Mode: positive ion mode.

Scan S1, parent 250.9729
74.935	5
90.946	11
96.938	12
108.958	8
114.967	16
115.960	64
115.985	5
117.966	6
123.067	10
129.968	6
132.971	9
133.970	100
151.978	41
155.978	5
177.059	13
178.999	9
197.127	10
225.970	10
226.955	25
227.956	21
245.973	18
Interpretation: Likely inorganic or metal-containing ion. Estimated probability 0.65. Eluted at 11.4 min.

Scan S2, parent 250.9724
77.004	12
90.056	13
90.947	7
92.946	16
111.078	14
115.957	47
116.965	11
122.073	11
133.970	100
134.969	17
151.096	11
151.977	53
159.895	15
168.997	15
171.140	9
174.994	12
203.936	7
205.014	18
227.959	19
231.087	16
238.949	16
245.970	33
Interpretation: Likely inorganic or metal-containing ion. Estimated probability 0.65. Eluted at 11.4 min.

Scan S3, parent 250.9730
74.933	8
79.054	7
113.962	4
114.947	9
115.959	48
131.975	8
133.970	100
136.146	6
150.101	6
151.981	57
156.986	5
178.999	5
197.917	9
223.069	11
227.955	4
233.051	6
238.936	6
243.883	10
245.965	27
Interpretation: Likely inorganic or metal-containing ion. Estimated probability 0.80. Eluted at 11.3 min.

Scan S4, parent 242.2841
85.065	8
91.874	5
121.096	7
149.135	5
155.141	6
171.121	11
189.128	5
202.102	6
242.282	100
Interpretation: Best ion formula, uncertain: C16H36N+. Eluted at 11.6 min.

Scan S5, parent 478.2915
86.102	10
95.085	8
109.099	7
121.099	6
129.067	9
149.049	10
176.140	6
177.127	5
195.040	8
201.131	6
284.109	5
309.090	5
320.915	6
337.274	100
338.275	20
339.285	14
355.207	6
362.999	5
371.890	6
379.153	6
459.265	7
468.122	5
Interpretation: Best ion formula, uncertain: C23H45NO7P+. Eluted at 11.6 min.

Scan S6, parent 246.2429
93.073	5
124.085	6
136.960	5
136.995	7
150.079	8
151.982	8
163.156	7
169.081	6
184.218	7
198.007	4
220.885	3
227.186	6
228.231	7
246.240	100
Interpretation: Ion formula C14H32NO2+; adduct and structure open. This scan alone may not settle the call. Eluted at 11.5 min.

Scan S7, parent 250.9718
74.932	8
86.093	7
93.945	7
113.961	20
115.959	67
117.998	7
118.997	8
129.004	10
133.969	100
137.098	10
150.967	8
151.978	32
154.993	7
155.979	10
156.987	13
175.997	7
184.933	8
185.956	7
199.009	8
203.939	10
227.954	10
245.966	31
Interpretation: Likely inorganic or metal-containing ion. Estimated probability 0.80. Eluted at 11.3 min.

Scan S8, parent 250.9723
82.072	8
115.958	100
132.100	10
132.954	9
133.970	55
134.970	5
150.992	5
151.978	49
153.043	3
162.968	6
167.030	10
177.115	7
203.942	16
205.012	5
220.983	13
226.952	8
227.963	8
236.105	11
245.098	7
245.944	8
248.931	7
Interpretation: Likely inorganic or metal-containing ion. Estimated probability 0.65. Eluted at 11.4 min.

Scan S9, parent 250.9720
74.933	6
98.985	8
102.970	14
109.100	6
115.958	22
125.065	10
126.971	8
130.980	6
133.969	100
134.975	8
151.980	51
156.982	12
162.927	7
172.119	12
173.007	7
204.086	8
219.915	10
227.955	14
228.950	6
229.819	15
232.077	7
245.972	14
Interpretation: Likely inorganic or metal-containing ion. Estimated probability 0.80. Eluted at 11.3 min.

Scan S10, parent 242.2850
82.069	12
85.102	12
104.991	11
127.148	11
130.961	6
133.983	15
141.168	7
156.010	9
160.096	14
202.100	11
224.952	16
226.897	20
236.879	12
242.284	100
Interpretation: Best ion formula, uncertain: C16H36N+. This scan alone may not settle the call. Eluted at 12.4 min.

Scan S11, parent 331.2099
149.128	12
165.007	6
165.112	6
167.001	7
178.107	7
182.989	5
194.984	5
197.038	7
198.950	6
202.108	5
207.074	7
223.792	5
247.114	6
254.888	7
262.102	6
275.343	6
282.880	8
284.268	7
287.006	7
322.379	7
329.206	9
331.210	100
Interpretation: Fragments with one fitting formula: 165.112 C8H13N4+, 149.128 C6H17N2O2+. Eluted at 11.4 min.

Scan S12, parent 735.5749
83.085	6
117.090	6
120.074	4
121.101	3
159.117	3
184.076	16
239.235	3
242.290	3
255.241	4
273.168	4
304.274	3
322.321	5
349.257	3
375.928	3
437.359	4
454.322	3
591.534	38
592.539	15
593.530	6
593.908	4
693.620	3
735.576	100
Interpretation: Fragments with one fitting formula: 121.101 C9H13+, 117.090 C6H13O2+, 83.085 C6H11+. Eluted at 11.9 min.

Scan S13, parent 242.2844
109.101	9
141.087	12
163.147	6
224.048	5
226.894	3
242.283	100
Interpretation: Best ion formula, uncertain: C16H36N+. Eluted at 11.6 min.

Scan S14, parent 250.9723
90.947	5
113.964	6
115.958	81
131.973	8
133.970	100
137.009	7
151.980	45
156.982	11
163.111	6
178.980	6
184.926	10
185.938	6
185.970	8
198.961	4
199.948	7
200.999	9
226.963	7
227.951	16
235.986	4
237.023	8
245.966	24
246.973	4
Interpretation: Likely inorganic or metal-containing ion. Estimated probability 0.80. Eluted at 11.3 min.

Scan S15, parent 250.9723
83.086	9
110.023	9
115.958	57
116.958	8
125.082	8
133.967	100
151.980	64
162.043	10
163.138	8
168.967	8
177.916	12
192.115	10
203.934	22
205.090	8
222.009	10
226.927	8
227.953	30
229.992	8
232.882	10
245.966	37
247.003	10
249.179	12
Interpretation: Likely inorganic or metal-containing ion. Estimated probability 0.80. Eluted at 11.4 min.

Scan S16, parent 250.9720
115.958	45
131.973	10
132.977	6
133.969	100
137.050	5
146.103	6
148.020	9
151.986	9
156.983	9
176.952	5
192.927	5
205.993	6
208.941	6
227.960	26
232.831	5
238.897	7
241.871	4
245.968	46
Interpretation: Likely inorganic or metal-containing ion. Estimated probability 0.80. Eluted at 11.3 min.

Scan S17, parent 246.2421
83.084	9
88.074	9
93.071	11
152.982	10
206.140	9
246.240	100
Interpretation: Best ion formula, uncertain: C14H32NO2+. This scan alone may not settle the call. Eluted at 11.5 min.

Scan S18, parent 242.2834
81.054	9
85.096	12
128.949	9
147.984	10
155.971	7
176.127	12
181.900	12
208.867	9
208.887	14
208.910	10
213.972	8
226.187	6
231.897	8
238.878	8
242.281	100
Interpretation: Ion formula C16H36N+; adduct and structure open. This scan alone may not settle the call. Eluted at 12.4 min.

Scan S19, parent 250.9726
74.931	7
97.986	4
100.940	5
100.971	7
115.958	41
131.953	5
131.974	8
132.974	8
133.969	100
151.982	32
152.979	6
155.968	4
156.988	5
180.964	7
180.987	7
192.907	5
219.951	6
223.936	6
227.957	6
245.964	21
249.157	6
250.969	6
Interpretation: Likely inorganic or metal-containing ion. Estimated probability 0.80. Eluted at 11.3 min.

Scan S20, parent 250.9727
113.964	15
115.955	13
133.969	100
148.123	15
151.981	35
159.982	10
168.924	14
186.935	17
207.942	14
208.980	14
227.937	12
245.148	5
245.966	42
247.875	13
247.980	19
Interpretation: Likely inorganic or metal-containing ion. Estimated probability 0.65. Eluted at 11.4 min.

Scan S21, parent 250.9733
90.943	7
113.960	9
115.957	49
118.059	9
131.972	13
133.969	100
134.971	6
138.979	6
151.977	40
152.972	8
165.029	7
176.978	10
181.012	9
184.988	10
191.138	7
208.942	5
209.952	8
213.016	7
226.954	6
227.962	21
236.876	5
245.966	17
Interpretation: Likely inorganic or metal-containing ion. Estimated probability 0.80. Eluted at 11.3 min.

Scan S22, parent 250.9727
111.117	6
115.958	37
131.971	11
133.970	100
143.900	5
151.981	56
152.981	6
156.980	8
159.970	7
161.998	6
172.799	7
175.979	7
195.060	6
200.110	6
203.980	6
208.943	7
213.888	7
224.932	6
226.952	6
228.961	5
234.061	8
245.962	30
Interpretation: Likely inorganic or metal-containing ion. Estimated probability 0.80. Eluted at 11.3 min.

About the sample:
Source: Homo sapiens
MS platform: maXis
Preparation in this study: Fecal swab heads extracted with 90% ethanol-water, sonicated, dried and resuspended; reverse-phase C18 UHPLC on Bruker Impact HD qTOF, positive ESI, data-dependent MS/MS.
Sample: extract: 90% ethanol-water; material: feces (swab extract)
Project: AMG Veg 500 09222016
